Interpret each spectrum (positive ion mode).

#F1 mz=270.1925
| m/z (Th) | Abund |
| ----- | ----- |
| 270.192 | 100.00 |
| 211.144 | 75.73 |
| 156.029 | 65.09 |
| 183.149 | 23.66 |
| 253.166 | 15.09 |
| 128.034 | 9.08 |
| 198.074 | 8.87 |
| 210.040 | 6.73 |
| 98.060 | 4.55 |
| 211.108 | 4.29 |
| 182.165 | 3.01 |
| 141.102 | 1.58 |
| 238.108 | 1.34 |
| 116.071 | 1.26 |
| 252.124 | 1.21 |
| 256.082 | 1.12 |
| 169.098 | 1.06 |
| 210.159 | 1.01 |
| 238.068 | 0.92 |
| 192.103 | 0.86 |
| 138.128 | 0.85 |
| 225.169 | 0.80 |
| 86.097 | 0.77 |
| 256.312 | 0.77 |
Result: C12H24N5O2+; most likely C12H23N5O2 as [M+H]+. No structure assigned. Estimated probability 0.79. Elutes at 4.0 min.
Fragment ions: 270.192 = precursor | 253.166 = C12H21N4O2+ loss of NH3 | 211.144 = C11H19N2O2+ loss of CH5N3 | 183.149 = C10H19N2O+ loss of C2H5N3O | 98.060 = C5H8NO+
Structure candidates for C12H23N5O2 [M+H]+, most likely first: cyclo(L-Leu-Arg), CC(C)CC1NC(=O)C(CCCNC(=N)N)NC1=O (0.46) | CCC(C)C1NC(=O)C(CCCNC(=N)N)NC1=O (in silico) (0.04) | other (0.50)

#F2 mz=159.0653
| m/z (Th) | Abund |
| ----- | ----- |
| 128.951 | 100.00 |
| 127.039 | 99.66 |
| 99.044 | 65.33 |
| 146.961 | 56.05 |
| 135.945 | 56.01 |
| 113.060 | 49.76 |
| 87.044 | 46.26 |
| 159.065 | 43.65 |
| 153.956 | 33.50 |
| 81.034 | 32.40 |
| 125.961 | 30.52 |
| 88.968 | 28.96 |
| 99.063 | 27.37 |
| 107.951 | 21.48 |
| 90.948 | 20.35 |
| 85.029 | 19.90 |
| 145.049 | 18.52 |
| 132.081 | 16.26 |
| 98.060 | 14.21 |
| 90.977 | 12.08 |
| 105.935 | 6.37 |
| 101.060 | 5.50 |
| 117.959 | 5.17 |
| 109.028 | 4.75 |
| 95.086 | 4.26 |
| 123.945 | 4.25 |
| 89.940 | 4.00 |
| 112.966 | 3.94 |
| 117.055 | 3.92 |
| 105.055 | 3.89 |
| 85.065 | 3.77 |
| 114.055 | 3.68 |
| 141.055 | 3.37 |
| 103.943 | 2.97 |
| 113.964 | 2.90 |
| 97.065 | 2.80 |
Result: Mass differences fit CH4O to 127.039, CH2O2 to 113.060, C2H4O2 to 99.044. Low-mass fragments fit 127.039 C6H7O3+, 113.060 C6H9O2+, 101.060 C5H9O2+, 99.044 C5H7O2+, 98.060 C5H8NO+, 87.044 C4H7O2+, 85.029 C4H5O2+, 81.034 C5H5O+. Elutes at 3.3 min.

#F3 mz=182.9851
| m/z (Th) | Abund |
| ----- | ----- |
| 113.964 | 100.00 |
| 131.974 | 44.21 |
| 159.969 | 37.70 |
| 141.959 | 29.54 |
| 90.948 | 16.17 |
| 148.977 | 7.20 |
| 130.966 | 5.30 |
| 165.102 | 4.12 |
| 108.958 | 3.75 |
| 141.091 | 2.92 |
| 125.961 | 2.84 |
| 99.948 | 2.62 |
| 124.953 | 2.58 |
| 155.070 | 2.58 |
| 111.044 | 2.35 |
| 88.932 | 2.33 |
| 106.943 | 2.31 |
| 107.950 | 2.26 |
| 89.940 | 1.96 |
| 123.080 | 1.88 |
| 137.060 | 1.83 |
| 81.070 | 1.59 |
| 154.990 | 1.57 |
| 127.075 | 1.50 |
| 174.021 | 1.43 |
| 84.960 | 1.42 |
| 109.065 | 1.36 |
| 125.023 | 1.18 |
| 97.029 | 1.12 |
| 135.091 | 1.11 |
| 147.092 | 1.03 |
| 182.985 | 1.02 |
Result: Reads as inorganic or metal-containing ion. Estimated probability 0.80. Elutes at 3.8 min.

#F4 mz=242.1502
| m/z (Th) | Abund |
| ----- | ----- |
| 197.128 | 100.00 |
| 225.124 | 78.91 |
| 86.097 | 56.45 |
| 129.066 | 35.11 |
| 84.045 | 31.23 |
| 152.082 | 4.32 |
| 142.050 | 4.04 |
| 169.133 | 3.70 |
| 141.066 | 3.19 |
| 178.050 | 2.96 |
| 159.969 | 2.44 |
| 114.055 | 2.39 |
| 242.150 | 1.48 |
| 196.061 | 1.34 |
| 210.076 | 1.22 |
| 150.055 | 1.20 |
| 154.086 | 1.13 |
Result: Tentatively CC(C)CC1NC(=O)C(CCC(N)=O)NC1=O or a related isomer (C11H19N3O3, [M+H]+). Estimated probability 0.64. Elutes at 4.1 min.
Fragment ions: 242.150 = precursor | 225.124 = C11H17N2O3+ loss of NH3 | 197.128 = C10H17N2O2+ loss of CH3NO | 152.082 = C7H10N3O+ loss of C4H10O2 | 142.050 = C6H8NO3+ | 129.066 = C5H9N2O2+ | 86.097 = C5H12N+ | 84.045 = C4H6NO+
Structure candidates for C11H19N3O3 [M+H]+, most likely first: CC(C)CC1NC(=O)C(CCC(N)=O)NC1=O (0.64) | 3-(5-butan-2-yl-3,6-dioxopiperazin-2-yl)propanamide, CCC(C)C1NC(=O)C(CCC(N)=O)NC1=O (in silico) (0.03) | other (0.33)

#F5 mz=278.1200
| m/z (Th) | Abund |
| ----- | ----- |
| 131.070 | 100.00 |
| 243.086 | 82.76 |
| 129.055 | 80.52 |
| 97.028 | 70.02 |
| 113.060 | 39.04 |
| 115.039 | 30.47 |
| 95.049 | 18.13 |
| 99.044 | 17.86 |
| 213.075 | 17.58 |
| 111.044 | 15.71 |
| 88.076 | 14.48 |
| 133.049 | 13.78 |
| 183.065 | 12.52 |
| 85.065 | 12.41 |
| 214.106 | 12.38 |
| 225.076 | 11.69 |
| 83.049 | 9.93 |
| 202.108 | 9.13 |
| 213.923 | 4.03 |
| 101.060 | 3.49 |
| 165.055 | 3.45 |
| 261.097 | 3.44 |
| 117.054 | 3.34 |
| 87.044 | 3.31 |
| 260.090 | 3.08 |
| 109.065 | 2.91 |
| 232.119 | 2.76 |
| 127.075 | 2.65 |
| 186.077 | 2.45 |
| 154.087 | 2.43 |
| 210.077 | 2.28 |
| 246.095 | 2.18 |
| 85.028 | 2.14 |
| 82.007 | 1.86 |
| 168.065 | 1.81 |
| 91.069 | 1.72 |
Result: Low-mass fragments fit 111.044 C6H7O2+, 99.044 C5H7O2+, 97.028 C5H5O2+, 95.049 C6H7O+, 88.076 C4H10NO+, 85.065 C5H9O+, 83.049 C5H7O+. Elutes at 4.1 min.

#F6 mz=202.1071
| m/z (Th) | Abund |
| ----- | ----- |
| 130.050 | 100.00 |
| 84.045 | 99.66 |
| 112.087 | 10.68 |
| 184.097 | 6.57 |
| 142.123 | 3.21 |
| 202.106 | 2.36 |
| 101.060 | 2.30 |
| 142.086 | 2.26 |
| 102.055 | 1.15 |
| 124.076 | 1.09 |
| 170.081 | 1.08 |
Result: C9H16NO4+; most likely C9H15NO4 as [M+H]+. No structure assigned. Likely class: Carboxylic acids and derivatives. Estimated probability 0.86. Elutes at 4.2 min.
Fragment ions: 202.106 = precursor | 184.097 = C9H14NO3+ loss of H2O | 130.050 = C5H8NO3+ loss of C4H8O | 84.045 = C4H6NO+

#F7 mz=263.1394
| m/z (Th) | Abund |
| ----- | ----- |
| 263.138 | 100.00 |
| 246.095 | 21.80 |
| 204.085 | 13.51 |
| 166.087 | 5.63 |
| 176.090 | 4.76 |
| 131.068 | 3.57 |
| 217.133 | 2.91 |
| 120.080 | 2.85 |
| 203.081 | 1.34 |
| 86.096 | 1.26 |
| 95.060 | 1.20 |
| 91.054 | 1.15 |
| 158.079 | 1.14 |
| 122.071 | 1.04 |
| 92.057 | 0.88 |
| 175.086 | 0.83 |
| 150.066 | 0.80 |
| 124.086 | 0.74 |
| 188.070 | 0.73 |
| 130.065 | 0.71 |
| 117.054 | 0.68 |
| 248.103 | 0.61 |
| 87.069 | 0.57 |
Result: Composition C14H19N2O3+; not identified further. A better scan would help confirm this. Elutes at 4.1 min.

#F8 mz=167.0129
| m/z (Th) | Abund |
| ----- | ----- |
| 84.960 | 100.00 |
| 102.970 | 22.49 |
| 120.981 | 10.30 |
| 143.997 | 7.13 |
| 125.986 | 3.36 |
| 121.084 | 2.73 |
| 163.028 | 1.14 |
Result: Reads as inorganic or metal-containing ion. Estimated probability 0.80. Elutes at 3.0 min.

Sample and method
Sample origin: Serratia plymuthica
Instrument: Q-Exactive
Preparation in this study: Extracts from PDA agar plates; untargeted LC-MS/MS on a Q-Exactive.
Medium: PDA agar
Treatment: monoculture
Study: Fusarium - Serratia Interaction
